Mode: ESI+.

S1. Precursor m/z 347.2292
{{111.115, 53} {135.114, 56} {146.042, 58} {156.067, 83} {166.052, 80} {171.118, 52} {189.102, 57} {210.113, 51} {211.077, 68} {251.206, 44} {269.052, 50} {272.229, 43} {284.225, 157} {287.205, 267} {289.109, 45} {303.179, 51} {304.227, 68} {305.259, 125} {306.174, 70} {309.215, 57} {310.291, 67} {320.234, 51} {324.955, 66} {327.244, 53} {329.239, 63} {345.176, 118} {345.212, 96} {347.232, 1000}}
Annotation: Tentative composition C20H31N2O3+. This scan alone may not settle the call. Elutes at 5.0 min.

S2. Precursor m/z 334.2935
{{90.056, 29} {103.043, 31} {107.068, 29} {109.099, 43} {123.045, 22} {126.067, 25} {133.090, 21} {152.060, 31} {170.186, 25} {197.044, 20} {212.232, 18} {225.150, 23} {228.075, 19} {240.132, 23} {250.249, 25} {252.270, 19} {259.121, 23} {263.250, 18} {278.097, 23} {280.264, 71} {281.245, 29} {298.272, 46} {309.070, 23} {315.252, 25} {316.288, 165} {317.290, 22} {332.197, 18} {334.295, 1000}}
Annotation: Tentative composition C18H40NO4+. This scan alone may not settle the call. Elutes at 5.0 min.

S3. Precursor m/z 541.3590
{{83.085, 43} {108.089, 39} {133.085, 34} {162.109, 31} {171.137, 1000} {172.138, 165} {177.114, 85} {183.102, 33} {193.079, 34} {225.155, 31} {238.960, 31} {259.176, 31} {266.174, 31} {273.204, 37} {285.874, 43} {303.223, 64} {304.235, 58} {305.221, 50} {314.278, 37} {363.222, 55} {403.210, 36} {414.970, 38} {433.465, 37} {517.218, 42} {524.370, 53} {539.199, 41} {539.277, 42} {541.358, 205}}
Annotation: Tentative composition C26H53O11+. Elutes at 5.0 min.
Possible structures for C26H52O11 [M+H]+ (probability): CCCCCCCC(=O)OCCOCCOCCOCCOCCOCCOCCOCCOCCO (0.14); CCCCC(CC)C(=O)OCCOCCOCCOCCOCCOCCOCCOCCOCCO (0.10); not listed (0.76)
Assigned peaks: 83.085 C6H11+; 171.137 C10H19O2+; 541.358 C26H53O11+ (precursor)

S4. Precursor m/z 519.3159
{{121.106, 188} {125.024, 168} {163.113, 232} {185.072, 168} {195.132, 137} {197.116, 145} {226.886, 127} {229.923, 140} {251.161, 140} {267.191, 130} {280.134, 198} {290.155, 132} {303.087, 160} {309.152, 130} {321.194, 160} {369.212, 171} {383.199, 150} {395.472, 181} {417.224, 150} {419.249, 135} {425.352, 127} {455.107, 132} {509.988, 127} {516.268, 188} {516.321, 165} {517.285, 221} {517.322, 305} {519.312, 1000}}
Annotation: Tentative composition C24H48NaO10+. This ion alone may not settle the call. Some main peaks are unassigned, so the spectrum may be mixed. Elutes at 5.0 min.

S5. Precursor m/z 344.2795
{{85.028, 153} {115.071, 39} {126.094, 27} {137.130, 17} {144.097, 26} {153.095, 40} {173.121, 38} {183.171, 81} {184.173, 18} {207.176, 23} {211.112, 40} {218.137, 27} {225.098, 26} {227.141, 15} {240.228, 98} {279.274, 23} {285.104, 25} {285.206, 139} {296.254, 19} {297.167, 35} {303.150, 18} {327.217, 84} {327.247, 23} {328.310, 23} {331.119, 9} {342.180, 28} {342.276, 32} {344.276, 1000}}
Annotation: Losses from the precursor: C3H9N to 285.206. By mass alone: 85.028 C4H5O2+. Elutes at 5.0 min.

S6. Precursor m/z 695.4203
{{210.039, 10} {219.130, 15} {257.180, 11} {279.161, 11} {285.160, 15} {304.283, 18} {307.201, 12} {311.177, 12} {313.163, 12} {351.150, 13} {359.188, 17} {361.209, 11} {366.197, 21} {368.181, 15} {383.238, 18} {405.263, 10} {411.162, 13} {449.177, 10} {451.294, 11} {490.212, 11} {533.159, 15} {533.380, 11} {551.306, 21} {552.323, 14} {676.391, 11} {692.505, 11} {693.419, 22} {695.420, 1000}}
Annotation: Composition C32H64NaO14+; not identified further. This ion alone may not settle the call. Elutes at 5.0 min.

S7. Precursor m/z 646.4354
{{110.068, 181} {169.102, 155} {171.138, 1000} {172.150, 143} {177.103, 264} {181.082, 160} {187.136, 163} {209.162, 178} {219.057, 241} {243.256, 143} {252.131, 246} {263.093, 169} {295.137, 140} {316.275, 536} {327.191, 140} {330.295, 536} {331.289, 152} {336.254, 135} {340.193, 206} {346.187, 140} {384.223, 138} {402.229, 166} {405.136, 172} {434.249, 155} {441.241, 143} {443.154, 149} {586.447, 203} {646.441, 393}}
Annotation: Composition C30H64NO13+; not identified further. Class: Fatty Acyls. This scan alone may not settle the call. Elutes at 5.1 min.
Assigned peaks: 169.102 C13H13+; 171.138 C10H19O2+; 263.093 C14H15O5+; 295.137 C12H23O8+; 336.254 C20H34NO3+; 340.193 C21H26NO3+; 346.187 C16H28NO7+; 384.223 C16H34NO9+; 402.229 C16H36NO10+; 646.441 C30H64NO13+ (precursor)

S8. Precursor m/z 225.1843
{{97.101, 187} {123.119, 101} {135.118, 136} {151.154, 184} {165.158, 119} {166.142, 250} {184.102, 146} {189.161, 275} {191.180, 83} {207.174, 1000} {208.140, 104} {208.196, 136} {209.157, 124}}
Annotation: C14H25O2+; most likely C14H24O2 as [M+H]+. No structure assigned. Elutes at 5.1 min.

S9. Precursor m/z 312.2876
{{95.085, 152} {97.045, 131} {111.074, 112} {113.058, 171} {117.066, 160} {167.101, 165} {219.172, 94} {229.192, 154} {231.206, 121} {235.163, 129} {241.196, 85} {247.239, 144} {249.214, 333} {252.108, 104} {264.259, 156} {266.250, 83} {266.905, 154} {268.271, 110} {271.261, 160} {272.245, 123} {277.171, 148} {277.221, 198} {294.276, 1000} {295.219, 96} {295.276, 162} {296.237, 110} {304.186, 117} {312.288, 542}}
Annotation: Tentative composition C19H38NO2+. Elutes at 5.1 min.

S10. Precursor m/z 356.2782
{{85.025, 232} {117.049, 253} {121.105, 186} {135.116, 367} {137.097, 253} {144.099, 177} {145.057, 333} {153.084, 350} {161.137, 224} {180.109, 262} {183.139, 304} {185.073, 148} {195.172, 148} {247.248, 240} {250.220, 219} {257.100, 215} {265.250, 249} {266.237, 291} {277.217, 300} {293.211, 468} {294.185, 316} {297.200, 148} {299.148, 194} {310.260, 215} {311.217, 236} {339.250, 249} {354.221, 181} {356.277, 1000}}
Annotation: Tentative composition C20H38NO4+. Some main peaks are unassigned, so the spectrum may be mixed. Elutes at 5.1 min.

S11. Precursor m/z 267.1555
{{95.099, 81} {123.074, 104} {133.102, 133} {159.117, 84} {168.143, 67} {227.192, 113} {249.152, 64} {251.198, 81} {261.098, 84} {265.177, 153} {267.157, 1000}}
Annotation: Tentative composition C13H24NaO4+. This scan alone may not settle the call. Elutes at 5.1 min.

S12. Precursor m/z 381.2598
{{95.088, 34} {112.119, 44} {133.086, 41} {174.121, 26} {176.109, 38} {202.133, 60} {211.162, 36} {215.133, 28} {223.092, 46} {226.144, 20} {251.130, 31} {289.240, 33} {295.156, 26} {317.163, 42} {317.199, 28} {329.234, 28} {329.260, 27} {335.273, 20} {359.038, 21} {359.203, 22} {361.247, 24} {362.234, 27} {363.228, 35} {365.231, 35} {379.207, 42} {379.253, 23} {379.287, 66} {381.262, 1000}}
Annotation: Tentative composition C22H37O5+. This scan alone may not settle the call. Elutes at 5.1 min.

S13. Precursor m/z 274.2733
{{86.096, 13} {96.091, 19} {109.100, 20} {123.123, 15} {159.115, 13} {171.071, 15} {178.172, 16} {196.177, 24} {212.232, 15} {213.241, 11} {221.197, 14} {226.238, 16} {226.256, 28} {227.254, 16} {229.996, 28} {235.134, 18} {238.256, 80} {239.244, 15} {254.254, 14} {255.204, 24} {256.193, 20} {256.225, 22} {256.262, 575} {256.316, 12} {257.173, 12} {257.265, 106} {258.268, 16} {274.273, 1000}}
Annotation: C16H36NO2+; most likely C16H35NO2 as [M+H]+. No structure assigned. This scan alone may not settle the call. Elutes at 5.1 min.
Assigned peaks: 256.262 C16H34NO+ (H2O lost); 274.273 C16H36NO2+ (precursor)

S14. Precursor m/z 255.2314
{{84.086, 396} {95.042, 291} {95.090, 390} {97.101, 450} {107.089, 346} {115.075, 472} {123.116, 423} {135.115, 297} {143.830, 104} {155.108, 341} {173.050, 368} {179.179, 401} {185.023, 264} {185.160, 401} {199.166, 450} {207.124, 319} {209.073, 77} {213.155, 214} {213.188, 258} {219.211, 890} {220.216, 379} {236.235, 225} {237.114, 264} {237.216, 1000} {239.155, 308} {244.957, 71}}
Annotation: C16H31O2+; most likely C16H30O2 as [M+H]+. No structure assigned. Some main peaks are unassigned, so the spectrum may be mixed. Elutes at 5.1 min.

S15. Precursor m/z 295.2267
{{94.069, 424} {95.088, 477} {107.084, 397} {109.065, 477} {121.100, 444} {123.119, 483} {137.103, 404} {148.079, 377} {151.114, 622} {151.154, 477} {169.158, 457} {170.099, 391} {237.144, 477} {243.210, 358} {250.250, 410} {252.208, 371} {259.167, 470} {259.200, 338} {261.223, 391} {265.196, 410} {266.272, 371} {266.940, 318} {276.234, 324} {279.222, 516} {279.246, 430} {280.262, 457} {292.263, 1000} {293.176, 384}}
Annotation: Tentative composition C18H31O3+. Elutes at 5.2 min.

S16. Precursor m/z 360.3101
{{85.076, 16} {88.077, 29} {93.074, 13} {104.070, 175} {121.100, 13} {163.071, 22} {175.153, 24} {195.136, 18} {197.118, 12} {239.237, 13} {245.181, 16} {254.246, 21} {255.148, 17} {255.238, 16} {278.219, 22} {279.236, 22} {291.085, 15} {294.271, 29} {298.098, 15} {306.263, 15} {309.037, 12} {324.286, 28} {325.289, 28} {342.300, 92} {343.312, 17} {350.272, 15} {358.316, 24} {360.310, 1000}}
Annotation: Tentative composition C20H42NO4+. Elutes at 5.2 min.
Assigned peaks: 104.070 C4H10NO2+; 121.100 C9H13+; 195.136 C12H19O2+ (C8H23NO2 lost); 197.118 C11H17O3+ (C9H25NO lost); 239.237 C16H31O+ (C4H11NO3 lost); 254.246 C16H32NO+ (C4H10O3 lost); 306.263 C16H36NO4+ (C4H6 lost); 342.300 C20H40NO3+ (H2O lost); 360.310 C20H42NO4+ (precursor)

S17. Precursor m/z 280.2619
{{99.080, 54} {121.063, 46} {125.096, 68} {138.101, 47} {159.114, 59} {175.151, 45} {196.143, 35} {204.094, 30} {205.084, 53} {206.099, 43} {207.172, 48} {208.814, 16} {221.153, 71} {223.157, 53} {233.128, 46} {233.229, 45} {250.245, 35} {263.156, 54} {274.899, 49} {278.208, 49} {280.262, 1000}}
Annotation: Tentative composition C18H34NO+. This scan alone may not settle the call. Elutes at 5.2 min.

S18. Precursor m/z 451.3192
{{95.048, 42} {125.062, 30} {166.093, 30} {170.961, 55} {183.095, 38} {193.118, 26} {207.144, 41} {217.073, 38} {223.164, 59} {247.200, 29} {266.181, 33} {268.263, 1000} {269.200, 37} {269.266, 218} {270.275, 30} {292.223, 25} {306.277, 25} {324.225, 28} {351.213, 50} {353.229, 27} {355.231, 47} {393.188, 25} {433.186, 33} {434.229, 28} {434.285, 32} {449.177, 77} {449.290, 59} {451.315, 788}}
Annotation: C22H47N2O5S+; most likely C22H46N2O5S as [M+H]+. No structure assigned. This scan alone may not settle the call. Elutes at 5.2 min.
Possible structures for C22H46N2O5S [M+H]+ (probability): CCCCCCCCCCCCCC(=O)NCCC[N+](C)(C)CC(O)CS(=O)(=O)[O-] (0.24); not listed (0.76)
Assigned peaks: 95.048 C6H7O+; 223.164 C9H23N2O4+; 268.263 C17H34NO+ (C5H13NO4S lost); 355.231 C20H35O3S+ (C2H12N2O2 lost); 451.315 C22H47N2O5S+ (precursor)

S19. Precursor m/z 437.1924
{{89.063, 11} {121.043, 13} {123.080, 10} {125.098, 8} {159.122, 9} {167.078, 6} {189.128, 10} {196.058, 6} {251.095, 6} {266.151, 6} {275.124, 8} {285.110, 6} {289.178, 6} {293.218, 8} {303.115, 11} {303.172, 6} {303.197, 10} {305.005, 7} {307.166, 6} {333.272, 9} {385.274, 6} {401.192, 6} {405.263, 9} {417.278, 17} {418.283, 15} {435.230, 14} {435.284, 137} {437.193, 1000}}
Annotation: Tentative composition C24H30NaO6+. This scan alone may not settle the call. Elutes at 5.2 min.

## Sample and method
Organism or sample type: Homo sapiens
Instrument: maXis
Preparation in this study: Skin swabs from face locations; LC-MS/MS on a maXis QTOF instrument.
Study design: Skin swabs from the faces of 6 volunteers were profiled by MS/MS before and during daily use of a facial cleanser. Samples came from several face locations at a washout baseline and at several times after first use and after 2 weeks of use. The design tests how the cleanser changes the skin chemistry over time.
This injection: material: facial skin swab; treatment: Colgate facial cleanser; time: day 14, 4 hours after use
Title: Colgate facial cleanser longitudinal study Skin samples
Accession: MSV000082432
